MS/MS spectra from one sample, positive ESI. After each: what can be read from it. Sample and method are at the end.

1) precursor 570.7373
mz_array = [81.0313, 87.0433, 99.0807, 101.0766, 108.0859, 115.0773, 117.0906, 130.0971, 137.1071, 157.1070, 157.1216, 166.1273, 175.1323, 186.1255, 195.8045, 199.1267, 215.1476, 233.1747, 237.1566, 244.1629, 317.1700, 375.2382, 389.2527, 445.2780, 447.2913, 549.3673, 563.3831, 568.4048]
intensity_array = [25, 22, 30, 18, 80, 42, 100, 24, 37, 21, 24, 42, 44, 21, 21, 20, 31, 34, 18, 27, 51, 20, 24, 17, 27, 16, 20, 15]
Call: Fragments with one fitting formula: 137.1071 C8H13N2+, 130.0971 C5H12N3O+, 117.0906 C6H13O2+, 99.0807 C6H11O+, 87.0433 C4H7O2+. No confident formula. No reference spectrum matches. Eluted at 8.6 min.

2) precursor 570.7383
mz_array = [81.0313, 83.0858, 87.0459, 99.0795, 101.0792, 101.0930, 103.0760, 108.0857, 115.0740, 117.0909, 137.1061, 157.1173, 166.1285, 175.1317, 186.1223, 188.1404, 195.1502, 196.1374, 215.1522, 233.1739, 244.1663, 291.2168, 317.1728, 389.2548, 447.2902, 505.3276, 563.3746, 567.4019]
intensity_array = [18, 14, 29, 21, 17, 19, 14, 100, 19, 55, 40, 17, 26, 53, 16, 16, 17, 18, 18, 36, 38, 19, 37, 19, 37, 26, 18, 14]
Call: Fragments with one fitting formula: 117.0909 C6H13O2+, 83.0858 C6H11+. No confident formula. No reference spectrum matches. Eluted at 8.6 min.

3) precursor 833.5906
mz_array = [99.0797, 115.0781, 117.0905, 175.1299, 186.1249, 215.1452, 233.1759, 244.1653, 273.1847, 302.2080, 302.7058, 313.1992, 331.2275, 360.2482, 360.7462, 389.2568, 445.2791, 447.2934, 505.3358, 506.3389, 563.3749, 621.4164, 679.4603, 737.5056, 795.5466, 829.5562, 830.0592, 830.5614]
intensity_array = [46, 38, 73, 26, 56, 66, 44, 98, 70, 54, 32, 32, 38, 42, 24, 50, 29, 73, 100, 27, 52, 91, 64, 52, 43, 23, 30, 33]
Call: No confident formula. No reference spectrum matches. Eluted at 8.6 min.

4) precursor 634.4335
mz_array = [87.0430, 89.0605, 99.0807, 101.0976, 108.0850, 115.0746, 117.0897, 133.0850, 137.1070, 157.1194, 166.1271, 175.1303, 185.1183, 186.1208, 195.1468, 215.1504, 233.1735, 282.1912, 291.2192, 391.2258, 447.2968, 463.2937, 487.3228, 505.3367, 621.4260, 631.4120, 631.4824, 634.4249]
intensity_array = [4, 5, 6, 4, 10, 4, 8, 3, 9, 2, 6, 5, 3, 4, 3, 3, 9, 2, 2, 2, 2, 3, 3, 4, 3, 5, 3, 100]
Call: Fragments with one fitting formula: 137.1070 C8H13N2+, 99.0807 C6H11O+. No confident formula. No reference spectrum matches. Eluted at 8.6 min.

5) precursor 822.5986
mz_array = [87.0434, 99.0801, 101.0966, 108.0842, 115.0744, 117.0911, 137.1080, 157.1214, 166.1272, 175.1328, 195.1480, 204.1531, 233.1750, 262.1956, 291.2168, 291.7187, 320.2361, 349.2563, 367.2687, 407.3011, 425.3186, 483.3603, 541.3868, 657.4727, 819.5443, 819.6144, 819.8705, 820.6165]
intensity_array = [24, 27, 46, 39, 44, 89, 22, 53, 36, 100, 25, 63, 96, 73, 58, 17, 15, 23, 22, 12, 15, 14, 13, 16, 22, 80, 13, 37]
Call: Best ion formula, uncertain: C47H85NO8P+. Eluted at 8.6 min.
Fragment ions: 483.3603 = C28H52O4P+ | 320.2361 = C23H30N+ | 291.2168 = C15H31O5+ | 233.1750 = C12H25O4+ | 175.1328 = C9H19O3+ | 157.1214 = C9H17O2+ | 117.0911 = C6H13O2+ | 115.0744 = C6H11O2+ | 101.0966 = C6H13O+ | 99.0801 = C6H11O+ | 87.0434 = C4H7O2+

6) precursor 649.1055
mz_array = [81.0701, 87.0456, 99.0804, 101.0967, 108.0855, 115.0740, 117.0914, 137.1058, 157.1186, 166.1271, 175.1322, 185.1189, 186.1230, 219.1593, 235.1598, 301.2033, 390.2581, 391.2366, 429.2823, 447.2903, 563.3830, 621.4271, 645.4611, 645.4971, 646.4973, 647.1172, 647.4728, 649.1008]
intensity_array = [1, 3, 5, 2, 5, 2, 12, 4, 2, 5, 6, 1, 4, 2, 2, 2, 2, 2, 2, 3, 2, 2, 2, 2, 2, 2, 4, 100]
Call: Fragments with one fitting formula: 117.0914 C6H13O2+, 99.0804 C6H11O+, 81.0701 C6H9+. No confident formula. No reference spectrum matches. Eluted at 8.6 min.

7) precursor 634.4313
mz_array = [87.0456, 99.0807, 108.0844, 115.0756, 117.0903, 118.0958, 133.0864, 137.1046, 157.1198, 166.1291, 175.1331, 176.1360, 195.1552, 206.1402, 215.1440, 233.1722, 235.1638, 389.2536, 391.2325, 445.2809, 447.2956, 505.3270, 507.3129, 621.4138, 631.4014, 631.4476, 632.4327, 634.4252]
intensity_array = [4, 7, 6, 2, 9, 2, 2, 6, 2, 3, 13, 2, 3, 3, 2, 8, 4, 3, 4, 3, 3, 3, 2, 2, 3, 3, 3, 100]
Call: Fragments with one fitting formula: 115.0756 C6H11O2+, 99.0807 C6H11O+. No confident formula. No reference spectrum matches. Eluted at 8.6 min.

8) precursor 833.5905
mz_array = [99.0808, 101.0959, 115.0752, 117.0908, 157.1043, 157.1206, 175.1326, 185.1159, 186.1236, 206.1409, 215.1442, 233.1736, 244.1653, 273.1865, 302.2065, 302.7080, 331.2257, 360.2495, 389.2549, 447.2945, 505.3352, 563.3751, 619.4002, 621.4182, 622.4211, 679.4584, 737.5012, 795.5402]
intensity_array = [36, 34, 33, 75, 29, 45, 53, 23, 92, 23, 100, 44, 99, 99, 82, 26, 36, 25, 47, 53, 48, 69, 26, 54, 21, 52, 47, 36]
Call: Fragments with one fitting formula: 117.0908 C6H13O2+, 115.0752 C6H11O2+, 101.0959 C6H13O+, 99.0808 C6H11O+. No confident formula. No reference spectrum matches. Eluted at 8.6 min.

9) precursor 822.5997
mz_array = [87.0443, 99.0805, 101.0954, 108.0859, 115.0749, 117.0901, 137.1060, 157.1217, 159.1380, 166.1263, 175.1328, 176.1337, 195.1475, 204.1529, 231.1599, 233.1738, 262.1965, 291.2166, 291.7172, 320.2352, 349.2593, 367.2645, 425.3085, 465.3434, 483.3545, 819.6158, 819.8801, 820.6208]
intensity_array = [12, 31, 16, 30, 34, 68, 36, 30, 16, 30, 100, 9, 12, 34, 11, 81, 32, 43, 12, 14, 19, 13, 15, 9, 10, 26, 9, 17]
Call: Best ion formula, uncertain: C47H85NO8P+. Eluted at 8.6 min.
Fragment ions: 349.2593 = C21H35NO3+• | 291.2166 = C15H31O5+ | 233.1738 = C12H25O4+ | 175.1328 = C9H19O3+ | 159.1380 = C9H19O2+ | 157.1217 = C9H17O2+ | 117.0901 = C6H13O2+ | 115.0749 = C6H11O2+ | 101.0954 = C6H13O+ | 99.0805 = C6H11O+ | 87.0443 = C4H7O2+

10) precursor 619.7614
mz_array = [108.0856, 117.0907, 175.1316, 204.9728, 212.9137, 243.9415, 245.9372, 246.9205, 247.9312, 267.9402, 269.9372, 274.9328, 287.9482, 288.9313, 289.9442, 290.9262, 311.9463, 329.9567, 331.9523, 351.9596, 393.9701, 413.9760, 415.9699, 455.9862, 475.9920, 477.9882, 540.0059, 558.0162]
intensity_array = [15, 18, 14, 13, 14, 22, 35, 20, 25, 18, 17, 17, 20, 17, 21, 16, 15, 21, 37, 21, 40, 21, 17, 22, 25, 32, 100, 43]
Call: Fragments with one fitting formula: 117.0907 C6H13O2+. No confident formula. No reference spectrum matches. Eluted at 8.6 min.

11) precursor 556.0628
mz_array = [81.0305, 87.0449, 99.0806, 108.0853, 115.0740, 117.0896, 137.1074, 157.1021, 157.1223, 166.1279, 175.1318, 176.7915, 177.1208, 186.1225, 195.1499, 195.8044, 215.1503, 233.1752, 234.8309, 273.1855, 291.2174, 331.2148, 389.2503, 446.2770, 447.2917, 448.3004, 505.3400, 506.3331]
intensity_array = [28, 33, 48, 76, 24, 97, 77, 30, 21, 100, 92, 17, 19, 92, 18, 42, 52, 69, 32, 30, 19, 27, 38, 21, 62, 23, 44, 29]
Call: Fragments with one fitting formula: 157.1223 C9H17O2+, 137.1074 C8H13N2+, 99.0806 C6H11O+. No confident formula. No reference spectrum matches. Eluted at 8.6 min.

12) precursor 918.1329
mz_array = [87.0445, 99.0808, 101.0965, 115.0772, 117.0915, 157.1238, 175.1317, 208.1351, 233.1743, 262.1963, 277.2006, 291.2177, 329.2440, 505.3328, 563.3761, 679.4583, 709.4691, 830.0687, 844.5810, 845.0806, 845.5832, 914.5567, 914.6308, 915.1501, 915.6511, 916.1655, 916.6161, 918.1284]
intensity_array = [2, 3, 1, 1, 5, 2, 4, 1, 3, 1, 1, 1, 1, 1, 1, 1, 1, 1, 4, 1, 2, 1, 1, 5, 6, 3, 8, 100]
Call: Fragments with one fitting formula: 101.0965 C6H13O+, 99.0808 C6H11O+, 87.0445 C4H7O2+. No confident formula. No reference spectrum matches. Eluted at 8.6 min.

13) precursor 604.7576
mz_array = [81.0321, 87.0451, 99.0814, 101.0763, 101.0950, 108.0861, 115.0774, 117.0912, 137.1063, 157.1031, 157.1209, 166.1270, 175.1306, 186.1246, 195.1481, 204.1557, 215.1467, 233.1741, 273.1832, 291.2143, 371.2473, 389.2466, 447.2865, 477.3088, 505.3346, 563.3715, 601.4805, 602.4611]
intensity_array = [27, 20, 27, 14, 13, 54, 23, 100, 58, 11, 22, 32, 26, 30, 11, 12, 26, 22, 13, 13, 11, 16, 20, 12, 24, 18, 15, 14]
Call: Fragments with one fitting formula: 137.1063 C8H13N2+, 117.0912 C6H13O2+. No confident formula. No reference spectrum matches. Eluted at 8.7 min.

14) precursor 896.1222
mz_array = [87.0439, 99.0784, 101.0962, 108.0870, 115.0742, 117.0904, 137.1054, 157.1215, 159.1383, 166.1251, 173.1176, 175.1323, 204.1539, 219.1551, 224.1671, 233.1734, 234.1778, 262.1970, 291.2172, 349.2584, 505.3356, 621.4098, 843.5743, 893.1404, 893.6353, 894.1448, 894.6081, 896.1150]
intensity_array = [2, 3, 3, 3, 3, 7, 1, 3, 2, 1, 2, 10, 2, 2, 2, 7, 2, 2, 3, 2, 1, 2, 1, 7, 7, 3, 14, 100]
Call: Fragments with one fitting formula: 173.1176 C9H17O3+, 159.1383 C9H19O2+, 101.0962 C6H13O+, 87.0439 C4H7O2+. No confident formula. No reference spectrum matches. Eluted at 8.7 min.

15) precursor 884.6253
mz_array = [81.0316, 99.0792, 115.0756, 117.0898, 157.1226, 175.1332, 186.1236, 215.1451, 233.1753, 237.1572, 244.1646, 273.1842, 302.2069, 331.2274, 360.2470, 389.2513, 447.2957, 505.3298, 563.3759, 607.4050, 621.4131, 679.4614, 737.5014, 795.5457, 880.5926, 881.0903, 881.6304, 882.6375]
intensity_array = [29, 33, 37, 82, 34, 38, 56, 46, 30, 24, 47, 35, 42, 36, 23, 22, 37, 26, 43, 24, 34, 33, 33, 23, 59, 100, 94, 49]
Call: Fragments with one fitting formula: 157.1226 C9H17O2+, 115.0756 C6H11O2+. No confident formula. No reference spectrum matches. Eluted at 8.7 min.

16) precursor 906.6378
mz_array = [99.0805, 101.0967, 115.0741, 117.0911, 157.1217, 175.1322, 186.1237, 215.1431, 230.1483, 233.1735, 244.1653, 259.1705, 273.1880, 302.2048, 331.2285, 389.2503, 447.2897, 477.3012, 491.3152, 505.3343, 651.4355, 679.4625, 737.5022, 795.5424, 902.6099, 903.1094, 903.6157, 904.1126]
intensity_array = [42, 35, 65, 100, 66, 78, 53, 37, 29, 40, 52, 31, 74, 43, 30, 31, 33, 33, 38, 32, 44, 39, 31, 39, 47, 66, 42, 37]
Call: Fragments with one fitting formula: 157.1217 C9H17O2+, 117.0911 C6H13O2+, 99.0805 C6H11O+. No confident formula. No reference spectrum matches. Eluted at 8.7 min.

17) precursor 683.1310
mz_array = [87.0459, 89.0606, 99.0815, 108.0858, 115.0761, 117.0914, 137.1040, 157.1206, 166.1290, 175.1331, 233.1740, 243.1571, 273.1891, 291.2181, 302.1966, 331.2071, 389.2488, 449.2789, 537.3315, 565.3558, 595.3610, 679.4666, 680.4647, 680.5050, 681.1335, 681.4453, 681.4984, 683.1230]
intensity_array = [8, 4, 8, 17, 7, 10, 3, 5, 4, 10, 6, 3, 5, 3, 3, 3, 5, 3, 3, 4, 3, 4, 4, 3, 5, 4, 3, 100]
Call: Fragments with one fitting formula: 117.0914 C6H13O2+. No confident formula. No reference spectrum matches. Eluted at 8.7 min.

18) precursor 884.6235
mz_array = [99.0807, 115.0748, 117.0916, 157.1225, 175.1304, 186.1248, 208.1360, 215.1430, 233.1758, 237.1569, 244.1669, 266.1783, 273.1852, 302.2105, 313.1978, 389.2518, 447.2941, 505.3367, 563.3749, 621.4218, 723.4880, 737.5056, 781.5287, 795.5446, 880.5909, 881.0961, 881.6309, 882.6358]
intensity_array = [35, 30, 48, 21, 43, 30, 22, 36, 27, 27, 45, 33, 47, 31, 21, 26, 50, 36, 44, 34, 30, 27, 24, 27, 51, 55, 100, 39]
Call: Fragments with one fitting formula: 157.1225 C9H17O2+, 99.0807 C6H11O+. No confident formula. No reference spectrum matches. Eluted at 8.7 min.

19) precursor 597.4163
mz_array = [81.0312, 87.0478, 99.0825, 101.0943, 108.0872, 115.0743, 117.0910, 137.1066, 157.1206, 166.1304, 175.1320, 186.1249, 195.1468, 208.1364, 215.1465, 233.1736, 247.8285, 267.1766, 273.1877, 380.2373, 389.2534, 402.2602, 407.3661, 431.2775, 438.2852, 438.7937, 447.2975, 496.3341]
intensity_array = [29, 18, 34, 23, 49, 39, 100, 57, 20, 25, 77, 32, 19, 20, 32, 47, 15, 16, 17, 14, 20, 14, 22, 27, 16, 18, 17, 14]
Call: Fragments with one fitting formula: 137.1066 C8H13N2+, 117.0910 C6H13O2+. No confident formula. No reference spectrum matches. Eluted at 8.7 min.
